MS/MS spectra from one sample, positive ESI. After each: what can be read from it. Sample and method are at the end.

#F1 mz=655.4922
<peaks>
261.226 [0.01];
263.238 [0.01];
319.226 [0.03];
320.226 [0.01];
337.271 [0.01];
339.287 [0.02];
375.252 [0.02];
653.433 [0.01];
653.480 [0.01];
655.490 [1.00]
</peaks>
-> Ion C39H68NaO6+, likely [M+Na]+ of C39H68O6; structure open. Confidence 0.73. RT 10.8 min.
Peak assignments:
319.226 = C20H31O3+
337.271 = C19H38NaO3+
339.287 = C19H40NaO3+
375.252 = C23H35O4+
655.490 = C39H68NaO6+ precursor

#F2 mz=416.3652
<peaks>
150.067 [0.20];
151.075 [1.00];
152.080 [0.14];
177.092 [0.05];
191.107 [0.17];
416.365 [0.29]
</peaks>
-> Candidate ion formulas, none certain: C24H51NO2P+ (score 0.13, explains 56%). RT 10.8 min.

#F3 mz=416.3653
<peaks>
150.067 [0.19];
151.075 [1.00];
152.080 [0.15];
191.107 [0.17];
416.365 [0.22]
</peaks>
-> Candidate ion formulas, none certain: C24H51NO2P+ (score 0.19, explains 71%). RT 10.9 min.

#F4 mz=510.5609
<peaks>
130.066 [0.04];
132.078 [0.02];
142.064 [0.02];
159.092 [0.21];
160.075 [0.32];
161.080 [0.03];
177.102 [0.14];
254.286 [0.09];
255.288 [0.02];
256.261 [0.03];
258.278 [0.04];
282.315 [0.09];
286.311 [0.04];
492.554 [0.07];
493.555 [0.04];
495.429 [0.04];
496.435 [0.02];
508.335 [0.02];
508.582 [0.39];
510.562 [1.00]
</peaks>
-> Tentative composition C34H72NO+. RT 10.9 min.

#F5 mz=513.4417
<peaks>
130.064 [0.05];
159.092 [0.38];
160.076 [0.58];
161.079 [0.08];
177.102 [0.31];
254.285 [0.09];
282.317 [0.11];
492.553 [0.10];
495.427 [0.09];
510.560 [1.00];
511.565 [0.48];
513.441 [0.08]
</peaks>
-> Composition C33H57N2O2+; not identified further. RT 10.9 min.

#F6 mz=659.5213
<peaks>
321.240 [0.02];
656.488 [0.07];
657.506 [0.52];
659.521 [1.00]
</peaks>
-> Composition C39H72NaO6+; not identified further. RT 11.0 min.

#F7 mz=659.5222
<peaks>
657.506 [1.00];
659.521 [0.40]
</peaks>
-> Composition C39H72NaO6+; not identified further. RT 11.1 min.

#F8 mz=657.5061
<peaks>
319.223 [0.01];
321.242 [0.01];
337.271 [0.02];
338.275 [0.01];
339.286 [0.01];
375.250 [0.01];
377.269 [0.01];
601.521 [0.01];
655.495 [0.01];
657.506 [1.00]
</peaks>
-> Ion C39H70NaO6+, likely [M+Na]+ of C39H70O6; structure open. Confidence 0.93. RT 11.1 min.
Peak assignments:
319.223 = C18H32NaO3+
321.242 = C20H33O3+
337.271 = C19H38NaO3+
339.286 = C19H40NaO3+
375.250 = C21H36NaO4+
377.269 = C23H37O4+
657.506 = C39H70NaO6+ precursor

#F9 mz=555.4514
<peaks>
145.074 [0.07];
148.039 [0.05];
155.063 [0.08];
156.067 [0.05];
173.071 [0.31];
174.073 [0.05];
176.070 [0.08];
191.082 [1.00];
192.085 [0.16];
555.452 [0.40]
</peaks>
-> Tentative composition C35H59N2O3+. Confidence 0.67. RT 11.1 min.
Peak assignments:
148.039 = C8H6NO2+
173.071 = C10H9N2O+
176.070 = C10H10NO2+
191.082 = C10H11N2O2+
555.452 = C35H59N2O3+ precursor

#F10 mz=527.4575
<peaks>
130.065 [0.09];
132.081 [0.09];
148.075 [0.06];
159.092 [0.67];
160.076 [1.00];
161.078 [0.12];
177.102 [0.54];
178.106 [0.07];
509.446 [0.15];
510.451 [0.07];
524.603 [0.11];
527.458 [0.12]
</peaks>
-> Likely N-lignoceroyl-5-hydroxytryptamide, CCCCCCCCCCCCCCCCCCCCCCCC(=O)NCCc1c[nH]c2ccc(O)cc12 or a close isomer (C34H58N2O2, [M+H]+). Confidence 0.79. RT 11.2 min.
Candidates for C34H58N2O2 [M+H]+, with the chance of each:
N-lignoceroyl-5-hydroxytryptamide, CCCCCCCCCCCCCCCCCCCCCCCC(=O)NCCc1c[nH]c2ccc(O)cc12, p=79%
none of these, p=21%
Peak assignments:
130.065 = C9H8N+
132.081 = C9H10N+
148.075 = C9H10NO+
159.092 = C10H11N2+
160.076 = C10H10NO+
177.102 = C10H13N2O+
509.446 = C34H57N2O+
527.458 = C34H59N2O2+ precursor

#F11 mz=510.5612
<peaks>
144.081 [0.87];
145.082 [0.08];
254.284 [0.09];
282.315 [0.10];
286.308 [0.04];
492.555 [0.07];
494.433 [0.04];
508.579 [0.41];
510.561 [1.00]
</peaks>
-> Tentative composition C34H72NO+. RT 11.2 min.

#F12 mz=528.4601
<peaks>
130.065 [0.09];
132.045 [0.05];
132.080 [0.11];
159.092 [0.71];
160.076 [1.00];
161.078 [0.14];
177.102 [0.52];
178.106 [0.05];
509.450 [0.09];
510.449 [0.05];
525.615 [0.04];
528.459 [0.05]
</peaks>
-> Likely N-lignoceroyl-5-hydroxytryptamide, CCCCCCCCCCCCCCCCCCCCCCCC(=O)NCCc1c[nH]c2ccc(O)cc12 or a close isomer (C34H58N2O2, [M+H]+). What was isolated is the M+1 isotope of that ion. Confidence 0.71. RT 11.2 min.

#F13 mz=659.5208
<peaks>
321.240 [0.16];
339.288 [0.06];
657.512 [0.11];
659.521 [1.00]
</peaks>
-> Tentative composition C39H72NaO6+. This scan alone may not settle the call. Confidence 0.70. RT 11.4 min.
Peak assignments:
321.240 = C18H34NaO3+
339.288 = C21H39O3+
659.521 = C39H72NaO6+ precursor

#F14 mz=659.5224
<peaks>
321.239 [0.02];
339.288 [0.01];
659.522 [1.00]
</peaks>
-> Tentative composition C39H72NaO6+. This scan alone may not settle the call. Confidence 0.71. RT 11.5 min.
Peak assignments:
321.239 = C18H34NaO3+
339.288 = C21H39O3+
659.522 = C39H72NaO6+ precursor

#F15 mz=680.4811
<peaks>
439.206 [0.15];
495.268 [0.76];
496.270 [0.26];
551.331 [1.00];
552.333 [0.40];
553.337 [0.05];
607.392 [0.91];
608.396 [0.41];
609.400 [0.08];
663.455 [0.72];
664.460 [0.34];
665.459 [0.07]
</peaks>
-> Tentative composition C42H67NO4P+. RT 11.8 min.

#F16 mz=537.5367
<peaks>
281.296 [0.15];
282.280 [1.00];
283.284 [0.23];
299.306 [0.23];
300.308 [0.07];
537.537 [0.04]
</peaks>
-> Tentatively N-[2-(hexadecanoylamino)ethyl]hexadecanamide, CCCCCCCCCCCCCCCC(=O)NCCNC(=O)CCCCCCCCCCCCCCC or a related isomer (C34H68N2O2, [M+H]+). Confidence 0.68. RT 12.0 min.
Candidates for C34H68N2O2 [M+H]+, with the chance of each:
N-[2-(hexadecanoylamino)ethyl]hexadecanamide, CCCCCCCCCCCCCCCC(=O)NCCNC(=O)CCCCCCCCCCCCCCC, p=68%
none of these, p=32%
Peak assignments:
281.296 = C18H37N2+
282.280 = C18H36NO+
299.306 = C18H39N2O+
537.537 = C34H69N2O2+ precursor

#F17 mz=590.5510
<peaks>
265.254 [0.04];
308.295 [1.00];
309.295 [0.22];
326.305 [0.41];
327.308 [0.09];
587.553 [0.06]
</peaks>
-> Tentatively 2-[(9Z)-octadecenoylamino]ethyl (9Z)-octadecenoate, CCCCCCCCC=CCCCCCCCC(=O)NCCOC(=O)CCCCCCCC=CCCCCCCCC or a related isomer (C38H71NO3, [M+H]+). Confidence 0.61. RT 12.5 min.
Candidates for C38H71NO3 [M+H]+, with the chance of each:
2-[(9Z)-octadecenoylamino]ethyl (9Z)-octadecenoate, CCCCCCCCC=CCCCCCCCC(=O)NCCOC(=O)CCCCCCCC=CCCCCCCCC, p=61%
none of these, p=39%
Peak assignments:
308.295 = C20H38NO+
326.305 = C20H40NO2+

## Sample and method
Source given for the study: food metagenome
Mass spectrometer: maXis
Preparation in this study: Standard ethanol extraction of food; C18 reversed-phase UHPLC, Bruker maXis Impact, positive polarity LC-MS/MS.
Study design: Untargeted metabolomics of a plate of diverse complex foods from the Global FoodOmics project, extracted with ethanol. The runs cover many different foods with no controlled comparison, plus solvent blanks and a standard mix.
Sample: method: C18 RP-UHPLC, maXis Impact, positive LC-MS/MS; extract: ethanol; material: Cashew_nuts_NFS
Study: GFOP - Food - Plate13 complex
Accession: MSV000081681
